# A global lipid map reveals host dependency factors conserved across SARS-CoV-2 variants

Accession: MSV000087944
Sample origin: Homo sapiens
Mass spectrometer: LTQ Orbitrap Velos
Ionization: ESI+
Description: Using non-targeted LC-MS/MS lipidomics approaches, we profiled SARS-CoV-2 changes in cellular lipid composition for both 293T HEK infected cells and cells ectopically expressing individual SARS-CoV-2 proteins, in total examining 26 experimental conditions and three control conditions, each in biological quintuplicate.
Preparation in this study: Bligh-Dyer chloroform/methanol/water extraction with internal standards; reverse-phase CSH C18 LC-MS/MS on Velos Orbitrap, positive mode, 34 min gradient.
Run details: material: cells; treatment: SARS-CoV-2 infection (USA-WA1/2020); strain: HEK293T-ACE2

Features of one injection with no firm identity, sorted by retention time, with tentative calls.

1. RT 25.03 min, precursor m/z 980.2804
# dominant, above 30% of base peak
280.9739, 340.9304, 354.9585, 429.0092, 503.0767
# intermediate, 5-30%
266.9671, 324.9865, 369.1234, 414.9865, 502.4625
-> Likely siloxane background ion. A better scan would help confirm this.

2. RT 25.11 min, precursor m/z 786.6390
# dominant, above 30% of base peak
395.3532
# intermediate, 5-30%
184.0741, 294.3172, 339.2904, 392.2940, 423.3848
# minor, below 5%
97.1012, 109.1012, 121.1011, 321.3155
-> A weak lead: PE O-40:2, C45H88NO7P, [M+H]+.
Peaks:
m/z 423.3848 C27H51O3+
m/z 395.3532 C25H47O3+
m/z 392.2940 C20H43NO4P+
m/z 339.2904 C21H39O3+
m/z 294.3172 C20H40N+
m/z 184.0741 C5H15NO4P+

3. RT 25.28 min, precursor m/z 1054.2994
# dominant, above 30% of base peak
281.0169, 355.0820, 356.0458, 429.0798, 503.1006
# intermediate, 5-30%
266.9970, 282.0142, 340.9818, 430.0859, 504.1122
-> Likely siloxane background ion. A better scan would help confirm this.

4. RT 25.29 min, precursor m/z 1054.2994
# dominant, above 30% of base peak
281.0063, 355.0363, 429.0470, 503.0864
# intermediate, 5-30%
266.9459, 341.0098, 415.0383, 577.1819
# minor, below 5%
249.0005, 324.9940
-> Likely siloxane background ion. A better scan would help confirm this.

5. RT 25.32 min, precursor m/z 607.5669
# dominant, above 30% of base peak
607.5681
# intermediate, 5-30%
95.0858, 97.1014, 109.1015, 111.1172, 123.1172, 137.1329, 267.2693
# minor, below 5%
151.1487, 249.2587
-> Composition C39H75O4+; not identified further.
Peaks:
m/z 607.5681 precursor
m/z 267.2693 C18H35O+
m/z 249.2587 C18H33+
m/z 151.1487 C11H19+
m/z 137.1329 C10H17+
m/z 123.1172 C9H15+
m/z 111.1172 C8H15+
m/z 109.1015 C8H13+
m/z 97.1014 C7H13+
m/z 95.0858 C7H11+

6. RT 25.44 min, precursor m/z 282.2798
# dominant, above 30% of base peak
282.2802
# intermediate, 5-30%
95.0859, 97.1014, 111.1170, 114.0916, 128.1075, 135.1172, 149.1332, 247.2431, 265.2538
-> A weak lead: FA 18:1 amide, C18H35NO, [M+H]+.
Peaks:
m/z 282.2802 precursor
m/z 265.2538 C18H33O+ (loss of NH3)
m/z 247.2431 C18H31+ (loss of H2O + NH3)
m/z 149.1332 C11H17+
m/z 135.1172 C10H15+
m/z 128.1075 C7H14NO+
m/z 114.0916 C6H12NO+
m/z 111.1170 C8H15+
m/z 97.1014 C7H13+
m/z 95.0859 C7H11+

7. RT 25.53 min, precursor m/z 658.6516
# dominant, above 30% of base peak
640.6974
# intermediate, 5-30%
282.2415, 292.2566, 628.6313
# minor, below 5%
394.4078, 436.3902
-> Composition C44H84NO2+; not identified further. A better scan would help confirm this. Some main peaks are unassigned, so the spectrum may be mixed.

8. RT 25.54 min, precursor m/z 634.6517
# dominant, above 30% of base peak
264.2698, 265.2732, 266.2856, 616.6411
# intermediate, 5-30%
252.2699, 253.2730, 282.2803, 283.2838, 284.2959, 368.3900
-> Ion formula probably C42H84NO2+.
Peaks:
m/z 616.6411 C42H82NO+ (loss of H2O)
m/z 368.3900 C24H50NO+
m/z 284.2959 C18H38NO+
m/z 282.2803 C18H36NO+
m/z 266.2856 C18H36N+
m/z 264.2698 C18H34N+
m/z 252.2699 C17H34N+
Ranked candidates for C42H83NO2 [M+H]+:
N-[(E,2S,3R)-3-hydroxyoctadec-4-en-2-yl]tetracosanamide, CCCCCCCCCCCCCC=CC(O)C(C)NC(=O)CCCCCCCCCCCCCCCCCCCCCCC: 0.12
CCCCCCCCCCCCCC=CC(O)CCNC(=O)CCCCCCCCCCCCCCCCCCCCCCC (in silico): 0.05
CCCCCCCCCCCCCC=CCC(CO)NC(=O)CCCCCCCCCCCCCCCCCCCCCCC (in silico): 0.03
none of these: 0.80

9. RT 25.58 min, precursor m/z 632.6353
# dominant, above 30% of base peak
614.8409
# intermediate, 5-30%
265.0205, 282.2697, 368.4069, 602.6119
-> Composition C42H82NO2+; not identified further. A better scan would help confirm this. Some main peaks are unassigned, so the spectrum may be mixed.

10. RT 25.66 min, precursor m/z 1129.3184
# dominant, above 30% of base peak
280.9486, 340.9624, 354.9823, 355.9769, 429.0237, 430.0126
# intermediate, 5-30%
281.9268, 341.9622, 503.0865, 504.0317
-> Likely siloxane background ion. A better scan would help confirm this.

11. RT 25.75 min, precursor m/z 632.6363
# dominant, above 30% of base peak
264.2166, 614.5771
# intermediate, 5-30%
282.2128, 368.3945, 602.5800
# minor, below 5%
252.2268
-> Composition C42H82NO2+; not identified further. A better scan would help confirm this. Some main peaks are unassigned, so the spectrum may be mixed.

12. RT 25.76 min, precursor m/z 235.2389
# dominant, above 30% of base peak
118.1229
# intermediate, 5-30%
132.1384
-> Ion formula probably C12H31N2O2+.
Peaks:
m/z 132.1384 C7H18NO+
m/z 118.1229 C6H16NO+

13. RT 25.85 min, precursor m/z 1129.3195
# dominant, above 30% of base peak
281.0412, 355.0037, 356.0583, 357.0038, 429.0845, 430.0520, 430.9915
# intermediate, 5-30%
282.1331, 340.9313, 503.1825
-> Likely siloxane background ion. A better scan would help confirm this.

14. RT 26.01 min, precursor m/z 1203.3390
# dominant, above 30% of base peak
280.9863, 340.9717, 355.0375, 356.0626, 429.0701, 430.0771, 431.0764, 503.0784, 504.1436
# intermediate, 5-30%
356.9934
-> Likely siloxane background ion. A better scan would help confirm this.

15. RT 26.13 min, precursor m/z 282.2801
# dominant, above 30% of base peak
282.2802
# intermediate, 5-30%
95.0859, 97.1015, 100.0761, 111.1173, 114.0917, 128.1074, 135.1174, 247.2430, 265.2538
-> A weak lead: FA 18:1 amide, C18H35NO, [M+H]+.
Peaks:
m/z 282.2802 precursor
m/z 265.2538 C18H33O+ (loss of NH3)
m/z 247.2430 C18H31+ (loss of H2O + NH3)
m/z 135.1174 C10H15+
m/z 128.1074 C7H14NO+
m/z 114.0917 C6H12NO+
m/z 111.1173 C8H15+
m/z 100.0761 C5H10NO+
m/z 97.1015 C7H13+
m/z 95.0859 C7H11+

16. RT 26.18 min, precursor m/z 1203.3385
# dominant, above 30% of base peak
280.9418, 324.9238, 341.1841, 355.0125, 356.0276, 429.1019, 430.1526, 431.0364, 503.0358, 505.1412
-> Likely siloxane background ion. A better scan would help confirm this.

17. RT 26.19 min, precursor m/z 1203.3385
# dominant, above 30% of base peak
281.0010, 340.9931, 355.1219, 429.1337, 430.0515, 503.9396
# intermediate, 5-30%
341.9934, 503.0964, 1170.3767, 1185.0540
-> Likely siloxane background ion. A better scan would help confirm this.

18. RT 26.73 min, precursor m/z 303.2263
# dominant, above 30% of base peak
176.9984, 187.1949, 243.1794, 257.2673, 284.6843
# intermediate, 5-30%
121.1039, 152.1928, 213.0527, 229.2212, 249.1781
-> Ion formula probably C13H32N2NaO4+. Another ion of the same compound would help confirm this. Some main peaks are unassigned, so the spectrum may be mixed.

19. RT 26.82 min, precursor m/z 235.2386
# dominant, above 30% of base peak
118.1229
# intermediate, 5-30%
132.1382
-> Ion formula probably C12H31N2O2+.
Peaks:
m/z 132.1382 C7H18NO+
m/z 118.1229 C6H16NO+

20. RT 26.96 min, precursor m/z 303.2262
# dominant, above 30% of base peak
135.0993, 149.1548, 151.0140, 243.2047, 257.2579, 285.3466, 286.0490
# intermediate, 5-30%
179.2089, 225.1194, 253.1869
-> Ion formula probably C13H32N2NaO4+. Another ion of the same compound would help confirm this. Some main peaks are unassigned, so the spectrum may be mixed.

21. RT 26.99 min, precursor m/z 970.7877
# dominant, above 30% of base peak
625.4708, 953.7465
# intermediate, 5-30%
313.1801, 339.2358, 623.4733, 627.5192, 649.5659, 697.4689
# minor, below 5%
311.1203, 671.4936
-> Ion formula probably C63H104NO6+. Class: Glycerolipids.
Peaks:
m/z 649.5659 C40H75NO5+•
m/z 625.4708 C39H63NO5+•
m/z 623.4733 C43H61NO2+•
m/z 313.1801 C20H25O3+

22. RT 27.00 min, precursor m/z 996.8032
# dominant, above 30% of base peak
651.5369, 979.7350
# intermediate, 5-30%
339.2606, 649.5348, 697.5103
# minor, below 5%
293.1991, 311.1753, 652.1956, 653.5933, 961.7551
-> Ion formula probably C65H106NO6+.
Peaks:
m/z 697.5103 C46H67NO4+•
m/z 651.5369 C43H71O4+
m/z 649.5348 C47H69O+

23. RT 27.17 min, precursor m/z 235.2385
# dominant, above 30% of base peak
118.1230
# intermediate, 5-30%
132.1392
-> Ion formula probably C12H31N2O2+.
Peaks:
m/z 132.1392 C7H18NO+
m/z 118.1230 C6H16NO+

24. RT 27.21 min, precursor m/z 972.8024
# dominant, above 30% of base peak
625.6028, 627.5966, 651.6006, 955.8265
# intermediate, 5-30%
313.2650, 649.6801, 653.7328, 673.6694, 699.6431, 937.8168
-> Ion formula probably C63H106NO6+.

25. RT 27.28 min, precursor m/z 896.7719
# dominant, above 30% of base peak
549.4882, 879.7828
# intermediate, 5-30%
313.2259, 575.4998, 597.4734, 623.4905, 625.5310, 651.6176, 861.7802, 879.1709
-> Ion formula probably C57H102NO6+.

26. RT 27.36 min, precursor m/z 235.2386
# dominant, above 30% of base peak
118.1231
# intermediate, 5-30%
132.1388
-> Ion formula probably C12H31N2O2+.
Peaks:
m/z 132.1388 C7H18NO+
m/z 118.1231 C6H16NO+

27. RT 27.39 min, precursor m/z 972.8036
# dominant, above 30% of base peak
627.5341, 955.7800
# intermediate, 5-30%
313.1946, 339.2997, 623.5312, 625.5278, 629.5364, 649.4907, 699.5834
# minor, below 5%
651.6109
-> Composition C63H106NO6+; not identified further. A better scan would help confirm this.
Peaks:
m/z 955.7800 C63H103O6+ (loss of NH3)
m/z 699.5834 C44H77NO5+•
m/z 651.6109 C45H79O2+
m/z 623.5312 C41H69NO3+•

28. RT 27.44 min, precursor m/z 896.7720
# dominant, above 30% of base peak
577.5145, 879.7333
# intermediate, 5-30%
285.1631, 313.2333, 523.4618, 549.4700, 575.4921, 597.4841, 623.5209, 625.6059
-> Composition C57H102NO6+; not identified further.

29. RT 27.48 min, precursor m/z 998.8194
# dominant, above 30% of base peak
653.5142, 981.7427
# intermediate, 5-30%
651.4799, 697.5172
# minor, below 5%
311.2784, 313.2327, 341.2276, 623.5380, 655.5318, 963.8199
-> Ion formula probably C65H108NO6+.
Peaks:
m/z 655.5318 C42H71O5+
m/z 653.5142 C42H69O5+
m/z 341.2276 C26H29+

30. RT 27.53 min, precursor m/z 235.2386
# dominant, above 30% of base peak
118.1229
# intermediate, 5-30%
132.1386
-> Composition C12H31N2O2+; not identified further. A better scan would help confirm this.
Peaks:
m/z 132.1386 C7H18NO+
m/z 118.1229 C6H16NO+
